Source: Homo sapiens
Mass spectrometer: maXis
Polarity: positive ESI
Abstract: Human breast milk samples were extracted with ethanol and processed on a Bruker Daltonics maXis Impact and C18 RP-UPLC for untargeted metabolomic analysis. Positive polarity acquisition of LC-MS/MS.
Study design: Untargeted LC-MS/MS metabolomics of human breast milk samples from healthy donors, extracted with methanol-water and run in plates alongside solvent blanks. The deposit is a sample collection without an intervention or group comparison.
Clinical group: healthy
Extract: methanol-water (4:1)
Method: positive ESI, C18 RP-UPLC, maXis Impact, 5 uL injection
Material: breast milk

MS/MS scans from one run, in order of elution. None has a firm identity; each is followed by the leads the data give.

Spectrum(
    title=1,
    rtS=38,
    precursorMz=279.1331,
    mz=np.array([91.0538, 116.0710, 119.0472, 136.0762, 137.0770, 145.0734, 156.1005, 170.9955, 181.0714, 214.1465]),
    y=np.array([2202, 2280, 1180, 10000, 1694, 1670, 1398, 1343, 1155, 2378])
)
Likely formula C14H18N2O4 ([M+H]+, ion C14H19N2O4+). Likely class: Carboxylic acids and derivatives. Confidence 0.81.
Peak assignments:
136.0762 = C8H10NO+
116.0710 = C5H10NO2+
91.0538 = C7H7+

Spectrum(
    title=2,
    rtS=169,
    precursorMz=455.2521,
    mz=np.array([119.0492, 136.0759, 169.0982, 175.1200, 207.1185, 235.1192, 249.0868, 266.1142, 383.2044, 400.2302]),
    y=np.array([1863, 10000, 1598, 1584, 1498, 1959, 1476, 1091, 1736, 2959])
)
Ion formula probably C21H35N4O7+. A better scan would help confirm this. Confidence 0.62.
Peak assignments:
400.2302 = C18H32N4O6+•
266.1142 = C12H16N3O4+
249.0868 = C12H13N2O4+
235.1192 = C11H15N4O2+
136.0759 = C8H10NO+
119.0492 = C8H7O+
Structure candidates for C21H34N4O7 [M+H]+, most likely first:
CC(C)CC(NC(=O)C1CCCN1C(=O)C(N)CCC(=O)O)C(=O)N1CCCC1C(=O)O (in silico) 0.07
CCC(C)C(NC(=O)C1CCCN1C(=O)C(N)CCC(=O)O)C(=O)N1CCCC1C(=O)O (in silico) 0.04
none of these 0.89

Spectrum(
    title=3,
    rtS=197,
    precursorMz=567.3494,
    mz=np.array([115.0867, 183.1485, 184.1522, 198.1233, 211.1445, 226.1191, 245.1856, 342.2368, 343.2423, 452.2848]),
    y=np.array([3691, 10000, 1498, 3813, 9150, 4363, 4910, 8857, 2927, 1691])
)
Ion formula probably C27H47N6O7+. Confidence 0.54.
Peak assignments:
452.2848 = C22H38N5O5+
342.2368 = C15H30N6O3+•
245.1856 = C12H25N2O3+
226.1191 = C10H16N3O3+
211.1445 = C11H19N2O2+
198.1233 = C9H16N3O2+
183.1485 = C10H19N2O+
115.0867 = C5H11N2O+
Structure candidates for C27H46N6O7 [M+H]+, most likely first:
CCC(C)C(NC(=O)C1CCCN1)C(=O)NC(CCC(N)=O)C(=O)NC(C(=O)N1CCCC1C(=O)O)C(C)CC (in silico) 0.05
CCC(C)C(NC(=O)C1CCCN1C(=O)C(N)CCC(N)=O)C(=O)N1CCCC1C(=O)NC(CC(C)C)C(=O)O 0.03
CCC(C)C(NC(=O)C1CCCN1C(=O)C(N)CCC(N)=O)C(=O)NC(C(=O)N1CCCC1C(=O)O)C(C)CC (in silico) 0.03
none of these 0.89

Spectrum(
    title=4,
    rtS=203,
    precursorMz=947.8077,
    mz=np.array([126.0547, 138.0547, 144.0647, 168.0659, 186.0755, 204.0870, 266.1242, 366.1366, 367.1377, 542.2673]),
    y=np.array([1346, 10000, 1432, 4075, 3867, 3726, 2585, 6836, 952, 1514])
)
Fragments with one fitting formula: 168.0659 C8H10NO3+, 144.0647 C6H10NO3+.

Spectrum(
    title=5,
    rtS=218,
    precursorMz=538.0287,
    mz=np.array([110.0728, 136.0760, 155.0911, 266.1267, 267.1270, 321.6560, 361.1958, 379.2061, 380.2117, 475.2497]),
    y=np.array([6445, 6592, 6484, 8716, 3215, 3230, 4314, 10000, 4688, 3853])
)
Fragments with one fitting formula: 136.0760 C8H10NO+. Possible markers: 136.0760 (tyrosine immonium).

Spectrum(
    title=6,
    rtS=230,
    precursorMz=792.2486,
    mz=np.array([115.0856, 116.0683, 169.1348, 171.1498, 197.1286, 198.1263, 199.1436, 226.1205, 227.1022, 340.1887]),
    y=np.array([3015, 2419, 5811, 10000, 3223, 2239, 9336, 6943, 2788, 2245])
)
Fragments with one fitting formula: 171.1498 C9H19N2O+.

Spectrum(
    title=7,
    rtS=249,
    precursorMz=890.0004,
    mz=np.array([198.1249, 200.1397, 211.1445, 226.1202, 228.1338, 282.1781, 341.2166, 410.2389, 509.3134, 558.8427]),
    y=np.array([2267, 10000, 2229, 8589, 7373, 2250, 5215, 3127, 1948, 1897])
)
Unknown.

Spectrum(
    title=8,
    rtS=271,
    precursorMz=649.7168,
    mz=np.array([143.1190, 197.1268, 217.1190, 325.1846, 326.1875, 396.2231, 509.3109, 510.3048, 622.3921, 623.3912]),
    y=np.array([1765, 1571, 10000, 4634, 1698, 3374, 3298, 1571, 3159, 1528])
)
No annotation.

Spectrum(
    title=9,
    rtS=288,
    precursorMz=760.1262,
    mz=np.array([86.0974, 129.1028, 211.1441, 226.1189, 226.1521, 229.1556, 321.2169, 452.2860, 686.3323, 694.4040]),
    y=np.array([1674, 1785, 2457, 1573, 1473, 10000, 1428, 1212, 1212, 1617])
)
Fragments with one fitting formula: 129.1028 C6H13N2O+.

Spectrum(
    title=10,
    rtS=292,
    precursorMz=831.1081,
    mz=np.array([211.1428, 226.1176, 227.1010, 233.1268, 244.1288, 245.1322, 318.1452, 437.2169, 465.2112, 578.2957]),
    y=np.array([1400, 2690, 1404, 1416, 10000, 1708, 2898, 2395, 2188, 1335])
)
No annotation.

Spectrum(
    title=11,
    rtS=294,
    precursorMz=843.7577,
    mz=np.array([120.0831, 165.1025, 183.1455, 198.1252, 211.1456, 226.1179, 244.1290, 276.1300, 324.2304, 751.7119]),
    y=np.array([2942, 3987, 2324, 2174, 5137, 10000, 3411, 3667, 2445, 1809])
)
Fragments with one fitting formula: 165.1025 C9H13N2O+.

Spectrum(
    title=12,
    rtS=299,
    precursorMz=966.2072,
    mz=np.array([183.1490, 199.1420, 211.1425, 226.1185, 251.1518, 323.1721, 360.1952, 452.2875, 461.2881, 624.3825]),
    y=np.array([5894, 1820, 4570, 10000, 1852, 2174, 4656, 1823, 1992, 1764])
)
No confident match or formula.

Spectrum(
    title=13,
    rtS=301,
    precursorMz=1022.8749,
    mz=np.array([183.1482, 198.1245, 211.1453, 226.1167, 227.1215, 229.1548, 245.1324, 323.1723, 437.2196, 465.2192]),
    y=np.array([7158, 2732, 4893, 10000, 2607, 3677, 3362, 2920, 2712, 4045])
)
Not annotated.

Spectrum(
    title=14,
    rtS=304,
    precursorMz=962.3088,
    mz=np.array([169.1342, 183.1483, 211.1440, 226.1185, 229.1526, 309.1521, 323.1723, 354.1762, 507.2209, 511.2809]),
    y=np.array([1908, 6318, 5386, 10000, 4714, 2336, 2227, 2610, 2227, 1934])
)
Fragments with one fitting formula: 169.1342 C9H17N2O+.
